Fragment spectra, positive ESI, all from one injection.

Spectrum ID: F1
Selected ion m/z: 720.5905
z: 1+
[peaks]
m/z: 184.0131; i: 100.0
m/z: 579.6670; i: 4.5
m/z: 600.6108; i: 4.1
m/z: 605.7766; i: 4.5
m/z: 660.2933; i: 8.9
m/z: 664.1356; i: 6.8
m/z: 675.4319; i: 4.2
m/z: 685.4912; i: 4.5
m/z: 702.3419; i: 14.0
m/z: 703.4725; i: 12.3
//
Tentative composition C40H83NO7P+. tR 16.7 min.

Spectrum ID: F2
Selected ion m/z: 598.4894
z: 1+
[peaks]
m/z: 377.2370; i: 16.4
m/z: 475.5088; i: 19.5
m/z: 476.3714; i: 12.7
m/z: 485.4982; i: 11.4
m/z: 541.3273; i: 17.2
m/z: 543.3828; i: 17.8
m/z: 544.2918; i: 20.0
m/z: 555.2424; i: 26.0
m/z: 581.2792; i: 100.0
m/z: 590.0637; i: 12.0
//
The ion is C31H68NO9+. This scan alone may not settle the call. Much of the strong signal is not assigned to this ion. tR 23.6 min.

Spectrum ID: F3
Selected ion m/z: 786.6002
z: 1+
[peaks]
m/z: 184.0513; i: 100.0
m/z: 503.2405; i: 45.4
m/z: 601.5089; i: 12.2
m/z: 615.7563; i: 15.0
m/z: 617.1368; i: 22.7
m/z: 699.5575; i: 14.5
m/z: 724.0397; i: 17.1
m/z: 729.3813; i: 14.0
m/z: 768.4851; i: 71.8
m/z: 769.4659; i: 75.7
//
Tentative composition C44H85NO8P+. tR 12.8 min.

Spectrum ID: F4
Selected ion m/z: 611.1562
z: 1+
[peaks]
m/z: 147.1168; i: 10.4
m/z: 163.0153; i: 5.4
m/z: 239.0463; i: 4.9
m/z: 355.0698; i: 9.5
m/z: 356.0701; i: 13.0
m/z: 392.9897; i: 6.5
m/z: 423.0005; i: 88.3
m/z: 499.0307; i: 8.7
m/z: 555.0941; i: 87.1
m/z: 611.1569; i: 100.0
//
Neutral losses: C4H8 to 555.0941. By mass alone: 147.1168 C11H15+. tR 8.3 min.

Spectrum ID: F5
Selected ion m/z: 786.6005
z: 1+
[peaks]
m/z: 184.0235; i: 100.0; label: C7H6NO5+
m/z: 568.3703; i: 18.7
m/z: 727.6322; i: 4.5
m/z: 768.5679; i: 10.7; label: C44H81O8P+•
m/z: 769.4969; i: 3.2
//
Tentative composition C44H85NO8P+. tR 23.4 min.

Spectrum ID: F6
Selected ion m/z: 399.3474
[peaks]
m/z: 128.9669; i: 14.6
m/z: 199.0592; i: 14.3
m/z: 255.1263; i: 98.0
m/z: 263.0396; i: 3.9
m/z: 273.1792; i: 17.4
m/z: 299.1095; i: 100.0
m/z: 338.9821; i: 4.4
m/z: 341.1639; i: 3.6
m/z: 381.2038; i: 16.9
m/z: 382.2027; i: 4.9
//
The ion is C24H47O4+. This scan alone may not settle the call. Much of the strong signal is not assigned to this ion. tR 6.9 min.

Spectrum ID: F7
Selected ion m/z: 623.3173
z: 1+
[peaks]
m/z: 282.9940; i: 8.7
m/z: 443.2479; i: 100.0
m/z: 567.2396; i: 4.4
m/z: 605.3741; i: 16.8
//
The ion is C27H53NaO12P+. This scan alone may not settle the call. tR 15.7 min.

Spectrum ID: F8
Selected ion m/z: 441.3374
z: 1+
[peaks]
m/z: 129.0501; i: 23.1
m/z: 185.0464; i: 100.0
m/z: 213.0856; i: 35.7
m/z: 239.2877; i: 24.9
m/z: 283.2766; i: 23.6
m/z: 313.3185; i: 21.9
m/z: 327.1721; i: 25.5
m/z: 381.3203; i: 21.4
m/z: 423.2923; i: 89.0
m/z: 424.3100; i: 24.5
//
Neutral losses: NH3 to 424.3100. tR 18.2 min.

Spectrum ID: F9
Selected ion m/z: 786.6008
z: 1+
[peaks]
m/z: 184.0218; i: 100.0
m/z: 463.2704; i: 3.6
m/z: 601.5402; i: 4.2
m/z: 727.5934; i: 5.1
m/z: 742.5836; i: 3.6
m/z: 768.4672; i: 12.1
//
Tentative composition C44H85NO8P+. tR 20.0 min.

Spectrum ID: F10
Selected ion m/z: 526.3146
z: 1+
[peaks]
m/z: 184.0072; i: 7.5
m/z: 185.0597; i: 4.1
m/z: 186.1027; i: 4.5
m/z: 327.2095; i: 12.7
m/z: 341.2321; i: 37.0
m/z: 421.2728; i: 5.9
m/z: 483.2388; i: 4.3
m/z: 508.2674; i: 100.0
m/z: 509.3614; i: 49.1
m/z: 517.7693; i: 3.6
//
The ion is C24H49NO9P+. This scan alone may not settle the call. Much of the strong signal is not assigned to this ion. tR 17.6 min.

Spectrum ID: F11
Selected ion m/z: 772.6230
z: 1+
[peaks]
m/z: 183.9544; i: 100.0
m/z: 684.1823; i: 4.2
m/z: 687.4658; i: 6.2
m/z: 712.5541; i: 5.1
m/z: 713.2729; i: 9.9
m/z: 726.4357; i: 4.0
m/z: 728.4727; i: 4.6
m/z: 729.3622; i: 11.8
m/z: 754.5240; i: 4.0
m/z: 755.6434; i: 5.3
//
Tentative composition C44H87NO7P+. tR 20.0 min.

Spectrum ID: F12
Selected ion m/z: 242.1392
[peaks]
m/z: 126.0915; i: 26.9; label: C7H12NO+
m/z: 154.0863; i: 11.8; label: C8H12NO2+
m/z: 172.0868; i: 12.8
m/z: 198.1123; i: 100.0; label: C10H16NO3+
m/z: 200.0819; i: 9.6
m/z: 216.0766; i: 15.9
m/z: 242.1388; i: 65.8; label: precursor
//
Tentative composition C12H20NO4+. tR 4.0 min.

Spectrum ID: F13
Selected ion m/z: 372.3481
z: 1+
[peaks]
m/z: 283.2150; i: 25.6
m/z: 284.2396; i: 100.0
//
Tentative composition C22H46NO3+. Much of the strong signal is not assigned to this ion. tR 21.0 min.

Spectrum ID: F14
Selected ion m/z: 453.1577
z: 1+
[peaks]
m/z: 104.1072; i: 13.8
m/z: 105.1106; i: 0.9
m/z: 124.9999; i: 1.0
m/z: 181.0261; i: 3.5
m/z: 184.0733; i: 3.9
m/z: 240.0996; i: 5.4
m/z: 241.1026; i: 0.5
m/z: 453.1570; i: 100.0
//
Ranked ion formulas (unconfirmed): C24H26N2O5P+ (92% of fragment height). By mass alone: 104.1072 C5H14NO+. Often a marker: 104.1072 (choline); isomers are possible. tR 14.5 min.

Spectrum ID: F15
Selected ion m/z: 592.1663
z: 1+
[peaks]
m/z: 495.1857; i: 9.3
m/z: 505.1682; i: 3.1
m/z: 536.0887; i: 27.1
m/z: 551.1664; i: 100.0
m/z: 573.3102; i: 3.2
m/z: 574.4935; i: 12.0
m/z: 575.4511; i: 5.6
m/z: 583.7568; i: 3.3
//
Ranked ion formulas (unconfirmed): C27H30NO14+ (30% of fragment height). tR 19.6 min.

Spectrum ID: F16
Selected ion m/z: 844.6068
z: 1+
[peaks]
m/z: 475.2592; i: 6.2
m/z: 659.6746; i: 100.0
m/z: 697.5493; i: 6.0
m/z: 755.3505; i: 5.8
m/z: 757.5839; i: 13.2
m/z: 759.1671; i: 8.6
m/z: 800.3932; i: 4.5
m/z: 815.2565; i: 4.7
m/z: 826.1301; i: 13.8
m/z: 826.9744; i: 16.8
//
Tentative composition C46H87NO10P+. This scan alone may not settle the call. tR 6.8 min.

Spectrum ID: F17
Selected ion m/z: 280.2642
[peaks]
m/z: 95.0858; i: 1.5; label: C7H11+
m/z: 109.1017; i: 1.6; label: C8H13+
m/z: 121.1016; i: 1.0; label: C9H13+
m/z: 250.2528; i: 5.9; label: C17H32N+
m/z: 251.0039; i: 1.2
m/z: 262.2531; i: 5.6; label: C18H32N+
m/z: 263.2386; i: 1.8; label: C18H31O+
m/z: 265.0201; i: 6.7
m/z: 266.9987; i: 1.0
m/z: 280.2637; i: 100.0; label: precursor
//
The ion is C18H34NO+. tR 15.0 min.

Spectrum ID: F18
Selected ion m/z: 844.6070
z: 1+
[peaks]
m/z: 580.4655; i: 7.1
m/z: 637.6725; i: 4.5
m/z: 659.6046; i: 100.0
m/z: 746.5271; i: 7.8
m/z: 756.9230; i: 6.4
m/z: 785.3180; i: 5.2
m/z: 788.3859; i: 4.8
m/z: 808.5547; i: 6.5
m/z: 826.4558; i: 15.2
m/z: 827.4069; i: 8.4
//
C46H87NO10P+; most likely C46H86NO10P as [M+H]+. No structure assigned. Likely class: Glycerophospholipids. tR 9.7 min.

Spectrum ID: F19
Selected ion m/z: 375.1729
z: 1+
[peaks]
m/z: 263.0469; i: 77.2; label: C13H12O4P+
m/z: 319.1095; i: 100.0; label: C17H20O4P+
m/z: 375.1721; i: 33.7; label: precursor
//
Tentative composition C21H28O4P+. tR 2.7 min.

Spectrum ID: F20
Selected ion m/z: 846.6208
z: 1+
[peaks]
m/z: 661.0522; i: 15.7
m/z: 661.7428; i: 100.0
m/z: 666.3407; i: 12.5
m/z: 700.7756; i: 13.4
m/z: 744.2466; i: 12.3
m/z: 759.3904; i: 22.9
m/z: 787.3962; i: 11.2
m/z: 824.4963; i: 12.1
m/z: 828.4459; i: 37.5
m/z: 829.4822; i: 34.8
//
Tentative composition C46H89NO10P+. This scan alone may not settle the call. Much of the strong signal is not assigned to this ion. tR 15.9 min.

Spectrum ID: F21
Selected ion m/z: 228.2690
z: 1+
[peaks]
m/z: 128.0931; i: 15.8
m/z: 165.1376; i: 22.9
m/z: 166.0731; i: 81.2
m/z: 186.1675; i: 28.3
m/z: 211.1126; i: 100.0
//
The ion is C15H34N+. Much of the strong signal is not assigned to this ion. tR 15.8 min.

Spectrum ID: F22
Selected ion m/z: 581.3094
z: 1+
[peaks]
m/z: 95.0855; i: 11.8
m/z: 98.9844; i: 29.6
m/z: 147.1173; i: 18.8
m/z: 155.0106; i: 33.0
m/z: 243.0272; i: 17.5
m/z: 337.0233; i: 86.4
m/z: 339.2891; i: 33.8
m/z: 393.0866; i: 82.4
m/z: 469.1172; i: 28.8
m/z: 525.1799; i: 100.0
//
The ion is C27H50O11P+. This scan alone may not settle the call. Much of the strong signal is not assigned to this ion. tR 14.1 min.

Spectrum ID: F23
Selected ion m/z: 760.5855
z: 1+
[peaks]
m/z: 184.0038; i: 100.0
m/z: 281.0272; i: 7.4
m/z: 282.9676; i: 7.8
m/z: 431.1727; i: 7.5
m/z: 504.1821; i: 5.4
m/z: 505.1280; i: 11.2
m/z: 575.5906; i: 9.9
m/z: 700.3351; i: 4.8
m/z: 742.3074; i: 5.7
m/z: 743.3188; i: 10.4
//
Tentative composition C42H83NO8P+. tR 12.8 min.

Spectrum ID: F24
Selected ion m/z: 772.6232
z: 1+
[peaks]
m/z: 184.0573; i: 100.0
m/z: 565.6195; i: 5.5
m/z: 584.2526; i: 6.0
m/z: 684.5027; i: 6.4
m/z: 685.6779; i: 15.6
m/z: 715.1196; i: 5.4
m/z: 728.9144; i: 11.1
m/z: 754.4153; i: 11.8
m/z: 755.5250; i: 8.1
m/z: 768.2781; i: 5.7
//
Tentative composition C44H87NO7P+. tR 15.2 min.

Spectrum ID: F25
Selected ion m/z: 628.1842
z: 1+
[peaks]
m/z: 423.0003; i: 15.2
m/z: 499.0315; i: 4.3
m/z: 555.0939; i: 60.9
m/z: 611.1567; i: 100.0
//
Ranked ion formulas (unconfirmed): C22H34N3O18+ (100% of fragment height); C34H30NO11+ (100% of fragment height). Assuming C22H34N3O18+: fragments: 611.1567 C22H31N2O18+, 555.0939 C18H23N2O18+, 499.0315 C14H15N2O18+, 423.0003 C8H11N2O18+. Neutral losses: NH3 to 611.1567. tR 8.3 min.

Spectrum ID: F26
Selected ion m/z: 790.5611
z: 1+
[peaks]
m/z: 591.2708; i: 8.5
m/z: 605.5998; i: 100.0
m/z: 704.8558; i: 9.7
m/z: 714.5828; i: 11.3
m/z: 730.5483; i: 10.7
m/z: 746.6691; i: 8.8
m/z: 747.3445; i: 12.6
m/z: 754.5721; i: 9.9
m/z: 772.5251; i: 39.0; label: C42H77O10P+•
m/z: 775.9242; i: 13.2
//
Tentative composition C42H81NO10P+. tR 2.2 min.

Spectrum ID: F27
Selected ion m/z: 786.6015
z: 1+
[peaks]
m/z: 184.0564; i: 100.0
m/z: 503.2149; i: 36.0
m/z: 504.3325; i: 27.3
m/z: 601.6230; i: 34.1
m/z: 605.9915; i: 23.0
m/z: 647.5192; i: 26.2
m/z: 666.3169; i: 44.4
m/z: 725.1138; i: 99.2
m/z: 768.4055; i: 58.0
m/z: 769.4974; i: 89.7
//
Tentative composition C44H85NO8P+. tR 14.6 min.

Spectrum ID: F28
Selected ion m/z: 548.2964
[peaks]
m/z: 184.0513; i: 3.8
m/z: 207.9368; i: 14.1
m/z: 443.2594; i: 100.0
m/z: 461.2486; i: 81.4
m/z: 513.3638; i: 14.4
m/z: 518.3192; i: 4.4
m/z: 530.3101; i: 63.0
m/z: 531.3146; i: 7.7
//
The ion is C24H48NNaO9P+. This scan alone may not settle the call. tR 18.4 min.

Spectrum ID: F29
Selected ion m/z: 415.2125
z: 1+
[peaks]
m/z: 119.0125; i: 100.0
m/z: 126.9677; i: 7.2
m/z: 133.0220; i: 7.0
m/z: 247.1281; i: 4.2
m/z: 277.0786; i: 9.8
m/z: 279.2097; i: 7.4; label: C21H27+
m/z: 295.0382; i: 37.7
m/z: 355.2233; i: 4.1
m/z: 397.2021; i: 25.5; label: C24H29O5+
m/z: 415.2069; i: 26.1; label: precursor
//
Tentative composition C24H31O6+. tR 9.1 min.

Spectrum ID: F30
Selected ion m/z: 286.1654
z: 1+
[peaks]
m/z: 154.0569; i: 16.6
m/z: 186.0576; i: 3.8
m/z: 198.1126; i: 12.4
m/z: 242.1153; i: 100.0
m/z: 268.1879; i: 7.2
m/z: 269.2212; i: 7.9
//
Ranked ion formulas (unconfirmed): C14H24NO5+ (40% of fragment height). tR 4.0 min.

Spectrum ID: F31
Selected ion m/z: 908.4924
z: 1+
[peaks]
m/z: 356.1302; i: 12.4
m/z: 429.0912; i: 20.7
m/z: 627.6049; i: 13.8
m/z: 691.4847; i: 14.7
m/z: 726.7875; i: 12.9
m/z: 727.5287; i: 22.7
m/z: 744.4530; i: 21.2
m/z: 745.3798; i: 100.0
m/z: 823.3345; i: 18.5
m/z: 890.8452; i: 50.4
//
Tentative composition C47H72NO16+. The selected precursor is its M+2 isotope peak. tR 4.8 min.

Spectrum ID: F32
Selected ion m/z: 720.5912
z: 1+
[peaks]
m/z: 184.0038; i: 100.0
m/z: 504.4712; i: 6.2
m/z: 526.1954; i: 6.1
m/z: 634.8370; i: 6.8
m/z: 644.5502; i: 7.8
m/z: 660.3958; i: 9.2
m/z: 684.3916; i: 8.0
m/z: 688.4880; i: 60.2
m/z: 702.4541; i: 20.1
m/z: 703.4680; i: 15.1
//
Tentative composition C40H83NO7P+. tR 20.0 min.

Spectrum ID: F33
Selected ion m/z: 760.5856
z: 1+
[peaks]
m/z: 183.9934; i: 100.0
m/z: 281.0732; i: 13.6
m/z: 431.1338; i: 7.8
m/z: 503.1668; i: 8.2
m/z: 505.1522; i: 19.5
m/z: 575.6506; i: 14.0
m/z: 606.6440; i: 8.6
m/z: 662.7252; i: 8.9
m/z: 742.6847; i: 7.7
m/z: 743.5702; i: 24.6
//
Tentative composition C42H83NO8P+. tR 15.1 min.

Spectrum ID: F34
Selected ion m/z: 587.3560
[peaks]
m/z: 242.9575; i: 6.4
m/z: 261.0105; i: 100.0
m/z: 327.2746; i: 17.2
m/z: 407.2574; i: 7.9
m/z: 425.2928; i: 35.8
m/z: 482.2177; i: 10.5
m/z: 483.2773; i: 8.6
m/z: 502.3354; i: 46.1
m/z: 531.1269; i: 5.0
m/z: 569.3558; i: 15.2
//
Tentative composition C32H52NaO8+. This scan alone may not settle the call. Much of the strong signal is not assigned to this ion. tR 19.5 min.

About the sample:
Species: Homo sapiens
Mass spectrometer: LTQ Orbitrap Velos
Treatment: mock infection
Method: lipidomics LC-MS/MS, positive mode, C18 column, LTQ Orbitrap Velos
Time: 24 h
Strain: Calu-3
Material: cultured lung cells, lipid extract
Extract: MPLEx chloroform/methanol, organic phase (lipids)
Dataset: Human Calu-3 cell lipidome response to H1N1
Keywords: omics, lipidomics, H7N9
MassIVE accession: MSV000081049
